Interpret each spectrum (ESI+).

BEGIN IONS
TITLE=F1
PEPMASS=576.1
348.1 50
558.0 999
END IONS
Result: Reads as inorganic or metal-containing ion. Elutes at 26.9 min. CE 35.

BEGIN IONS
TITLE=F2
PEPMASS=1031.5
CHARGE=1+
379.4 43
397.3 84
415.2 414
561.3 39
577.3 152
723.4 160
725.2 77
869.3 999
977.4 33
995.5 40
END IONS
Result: Ion formula probably C51H83O21+. Elutes at 24.2 min. CE 35.

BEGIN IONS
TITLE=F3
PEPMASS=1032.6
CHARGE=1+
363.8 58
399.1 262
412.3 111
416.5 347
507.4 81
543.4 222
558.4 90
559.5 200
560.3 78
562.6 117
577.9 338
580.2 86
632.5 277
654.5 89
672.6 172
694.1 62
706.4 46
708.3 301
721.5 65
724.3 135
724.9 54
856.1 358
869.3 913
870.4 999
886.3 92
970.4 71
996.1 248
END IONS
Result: Ion formula probably C51H83O21+. What was isolated is the M+1 isotope of that ion. Elutes at 24.3 min. CE 35.

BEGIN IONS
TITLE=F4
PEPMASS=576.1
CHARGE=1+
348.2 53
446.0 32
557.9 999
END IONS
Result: Reads as inorganic or metal-containing ion. Elutes at 26.9 min. CE 35.

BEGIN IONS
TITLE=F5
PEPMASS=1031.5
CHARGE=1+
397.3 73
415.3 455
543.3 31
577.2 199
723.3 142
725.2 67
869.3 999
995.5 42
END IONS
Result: Ion formula probably C51H83O21+. This scan alone may not settle the call. Elutes at 24.3 min. CE 35.

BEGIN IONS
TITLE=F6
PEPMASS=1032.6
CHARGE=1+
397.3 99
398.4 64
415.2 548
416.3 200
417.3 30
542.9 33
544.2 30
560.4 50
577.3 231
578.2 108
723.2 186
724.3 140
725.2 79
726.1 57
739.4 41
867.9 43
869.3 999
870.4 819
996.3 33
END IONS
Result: Ion C51H83O21+, likely [M+H]+ of C51H82O21; structure open. What was isolated is the M+1 isotope of that ion. Elutes at 24.2 min. CE 35.

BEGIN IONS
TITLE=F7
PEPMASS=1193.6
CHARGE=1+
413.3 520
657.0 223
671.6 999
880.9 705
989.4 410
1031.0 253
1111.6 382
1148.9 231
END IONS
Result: Ion formula probably C57H93O26+. Elutes at 25.0 min. CE 35.

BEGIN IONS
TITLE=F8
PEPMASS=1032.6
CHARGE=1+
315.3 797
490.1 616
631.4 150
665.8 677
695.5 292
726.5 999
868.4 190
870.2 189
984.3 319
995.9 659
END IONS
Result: Ion C51H83O21+, likely [M+H]+ of C51H82O21; structure open. What was isolated is the M+1 isotope of that ion. Elutes at 24.3 min. CE 35.

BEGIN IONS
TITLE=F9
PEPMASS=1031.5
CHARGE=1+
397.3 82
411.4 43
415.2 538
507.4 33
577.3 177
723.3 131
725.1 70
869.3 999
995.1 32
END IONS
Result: Ion formula probably C51H83O21+. This scan alone may not settle the call. Elutes at 24.2 min. CE 35.

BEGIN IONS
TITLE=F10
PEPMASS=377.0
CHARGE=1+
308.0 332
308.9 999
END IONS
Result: Reads as inorganic or metal-containing ion. Elutes at 25.2 min. CE 35.

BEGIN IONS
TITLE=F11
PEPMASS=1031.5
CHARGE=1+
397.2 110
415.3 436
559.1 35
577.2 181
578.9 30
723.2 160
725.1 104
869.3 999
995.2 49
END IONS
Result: Ion formula probably C51H83O21+. This scan alone may not settle the call. Elutes at 24.2 min. CE 35.

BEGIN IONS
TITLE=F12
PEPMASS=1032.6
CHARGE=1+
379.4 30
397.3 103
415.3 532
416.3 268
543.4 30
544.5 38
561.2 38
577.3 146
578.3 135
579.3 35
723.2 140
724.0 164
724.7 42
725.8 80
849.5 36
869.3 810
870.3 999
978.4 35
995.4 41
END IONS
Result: Ion formula probably C51H83O21+. What was isolated is the M+1 isotope of that ion. Elutes at 24.2 min. CE 35.

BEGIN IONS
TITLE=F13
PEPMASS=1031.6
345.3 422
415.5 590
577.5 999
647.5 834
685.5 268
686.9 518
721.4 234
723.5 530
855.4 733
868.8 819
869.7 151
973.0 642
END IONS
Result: Ion formula probably C51H83O21+. This scan alone may not settle the call. Elutes at 24.3 min. CE 35.

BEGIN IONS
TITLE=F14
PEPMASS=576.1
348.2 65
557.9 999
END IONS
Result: Reads as inorganic or metal-containing ion. Elutes at 26.8 min. CE 35.

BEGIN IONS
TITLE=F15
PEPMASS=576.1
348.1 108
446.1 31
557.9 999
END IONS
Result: Reads as inorganic or metal-containing ion. Elutes at 26.6 min. CE 35.

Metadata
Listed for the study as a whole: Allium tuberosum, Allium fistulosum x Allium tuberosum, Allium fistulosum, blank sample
Mass spectrometer: LTQ-FT (Thermo Fisher Scientific)
Sample: organism: Allium fistulosum; tissue: leaf; cultivar: Nissatonegi
Dataset: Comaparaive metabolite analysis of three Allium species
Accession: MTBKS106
